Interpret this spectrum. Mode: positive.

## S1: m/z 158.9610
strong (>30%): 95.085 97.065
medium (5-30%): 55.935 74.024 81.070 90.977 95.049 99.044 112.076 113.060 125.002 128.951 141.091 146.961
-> Probably not a sample metabolite as such: iron adduct ion, FeC3H5NO3+. A better scan would help confirm this. It comes off at 2.5 min.

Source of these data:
Mass spectrometer: Q Exactive
Run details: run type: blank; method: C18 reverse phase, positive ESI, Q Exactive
Data set: Chemical and Genetic Fungal Diversity
Accession: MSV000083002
